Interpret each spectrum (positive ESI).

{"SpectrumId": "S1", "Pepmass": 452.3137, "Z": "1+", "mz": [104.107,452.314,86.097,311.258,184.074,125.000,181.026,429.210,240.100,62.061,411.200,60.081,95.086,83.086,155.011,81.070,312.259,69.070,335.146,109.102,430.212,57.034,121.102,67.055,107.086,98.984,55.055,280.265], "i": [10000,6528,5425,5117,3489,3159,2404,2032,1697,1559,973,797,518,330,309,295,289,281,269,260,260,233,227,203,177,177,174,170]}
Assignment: Likely formula C22H46NO6P ([M+H]+, ion C22H47NO6P+). Class: Glycerophospholipids. tR 5.8 min.
Peaks:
- 452.314 precursor
- 311.258 C19H35O3+ loss of C3H12NO3P
- 240.100 C8H19NO5P+
- 184.074 C5H15NO4P+
- 181.026 C5H10O5P+
- 125.000 C2H6O4P+
- 104.107 C5H14NO+
- 95.086 C7H11+
- 86.097 C5H12N+
- 62.061 C2H8NO+
- 60.081 C3H10N+

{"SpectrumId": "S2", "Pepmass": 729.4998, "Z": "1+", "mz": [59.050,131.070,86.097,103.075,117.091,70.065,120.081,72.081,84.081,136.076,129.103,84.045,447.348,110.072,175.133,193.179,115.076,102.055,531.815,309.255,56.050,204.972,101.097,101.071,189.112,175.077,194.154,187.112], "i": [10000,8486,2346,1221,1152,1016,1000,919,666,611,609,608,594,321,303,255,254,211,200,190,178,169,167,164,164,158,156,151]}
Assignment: Low-mass fragments fit 136.076 C8H10NO+, 131.070 C6H11O3+, 129.103 C6H13N2O+, 120.081 C8H10N+, 117.091 C6H13O2+, 103.075 C5H11O2+, 86.097 C5H12N+, 84.081 C5H10N+, 84.045 C4H6NO+, 72.081 C4H10N+, 70.065 C4H8N+, 59.050 C3H7O+. Possible markers: 86.097 (leucine or isoleucine immonium). tR 5.9 min.

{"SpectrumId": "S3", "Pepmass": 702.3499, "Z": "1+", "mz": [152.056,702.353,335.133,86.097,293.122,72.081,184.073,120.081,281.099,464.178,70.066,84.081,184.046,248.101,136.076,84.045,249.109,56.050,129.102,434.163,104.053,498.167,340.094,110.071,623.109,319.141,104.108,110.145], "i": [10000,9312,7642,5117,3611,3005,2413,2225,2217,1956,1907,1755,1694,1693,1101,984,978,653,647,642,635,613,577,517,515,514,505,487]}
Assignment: Tentative composition C33H53N5NaO8S+. This scan alone may not settle the call. tR 5.9 min.
Peaks:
- 702.353 precursor
- 249.109 C9H17N2O6+
- 248.101 C10H15N3NaO3+
- 184.073 C10H11NNaO+
- 152.056 C4H10NO5+
- 136.076 C8H10NO+
- 129.102 C6H13N2O+
- 120.081 C8H10N+
- 110.071 C5H8N3+
- 104.108 C5H14NO+
- 104.053 C4H10NS+
- 86.097 C5H12N+
- 84.081 C5H10N+
- 84.045 C4H6NO+
- 72.081 C4H10N+
- 70.066 C4H8N+
- 56.050 C3H6N+

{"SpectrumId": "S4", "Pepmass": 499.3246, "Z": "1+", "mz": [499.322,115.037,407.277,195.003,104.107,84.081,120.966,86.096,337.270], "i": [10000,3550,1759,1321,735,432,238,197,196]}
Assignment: Low-mass fragments fit 104.107 C5H14NO+, 86.096 C5H12N+, 84.081 C5H10N+. Possible markers: 104.107 (choline). tR 5.9 min.

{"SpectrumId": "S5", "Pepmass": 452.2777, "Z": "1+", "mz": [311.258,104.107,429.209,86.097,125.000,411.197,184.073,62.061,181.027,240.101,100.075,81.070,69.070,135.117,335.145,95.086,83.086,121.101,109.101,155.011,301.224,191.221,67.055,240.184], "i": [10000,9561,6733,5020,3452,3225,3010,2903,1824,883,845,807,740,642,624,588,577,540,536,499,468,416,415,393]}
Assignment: Ion formula C21H43NO7P+; adduct and structure open. Class: Glycerophospholipids. This scan alone may not settle the call. tR 5.8 min.
Peaks:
- 311.258 C19H35O3+ loss of C2H8NO4P
- 184.073 C5H15NO4P+
- 181.027 C5H10O5P+
- 155.011 C3H8O5P+
- 135.117 C10H15+
- 125.000 C2H6O4P+
- 121.101 C9H13+
- 109.101 C8H13+
- 104.107 C5H14NO+
- 100.075 C5H10NO+
- 95.086 C7H11+
- 86.097 C5H12N+
- 83.086 C6H11+
- 81.070 C6H9+
- 69.070 C5H9+
- 67.055 C5H7+
- 62.061 C2H8NO+

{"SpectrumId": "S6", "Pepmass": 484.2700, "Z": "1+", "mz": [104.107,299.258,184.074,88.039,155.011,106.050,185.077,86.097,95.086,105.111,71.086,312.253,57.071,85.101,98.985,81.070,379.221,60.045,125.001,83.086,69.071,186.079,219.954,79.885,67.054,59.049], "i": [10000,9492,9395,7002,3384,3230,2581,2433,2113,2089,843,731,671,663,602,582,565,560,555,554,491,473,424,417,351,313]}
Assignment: Low-mass fragments fit 106.050 C3H8NO3+, 104.107 C5H14NO+, 95.086 C7H11+, 88.039 C3H6NO2+, 86.097 C5H12N+, 85.101 C6H13+, 83.086 C6H11+, 81.070 C6H9+, 71.086 C5H11+, 60.045 C2H6NO+, 57.071 C4H9+. Possible markers: 104.107 (choline). tR 5.9 min.

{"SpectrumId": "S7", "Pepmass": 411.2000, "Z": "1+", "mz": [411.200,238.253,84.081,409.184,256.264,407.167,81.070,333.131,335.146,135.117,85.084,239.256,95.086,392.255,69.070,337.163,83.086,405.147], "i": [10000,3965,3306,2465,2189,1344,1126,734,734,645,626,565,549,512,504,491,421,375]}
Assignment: Low-mass fragments fit 135.117 C10H15+, 95.086 C7H11+, 84.081 C5H10N+, 83.086 C6H11+, 81.070 C6H9+, 69.070 C5H9+. Possible markers: 84.081 (lysine or pipecolate immonium). tR 5.8 min.

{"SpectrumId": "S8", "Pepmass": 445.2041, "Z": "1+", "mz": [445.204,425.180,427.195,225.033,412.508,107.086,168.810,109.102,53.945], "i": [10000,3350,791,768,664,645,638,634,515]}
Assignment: Neutral losses: H2O to 427.195. Low-mass fragments fit 107.086 C8H11+. tR 5.8 min.

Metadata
Organism: Mus musculus
MS platform: Q Exactive
Study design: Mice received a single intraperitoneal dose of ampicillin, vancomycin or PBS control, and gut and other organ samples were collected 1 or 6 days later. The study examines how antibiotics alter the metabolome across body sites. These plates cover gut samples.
Material: caecum
Method: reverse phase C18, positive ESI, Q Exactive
Extract: methanol-water (1:1)
Project: ABX 3D Mouse Plates 1-16
Tags: 3DMouse
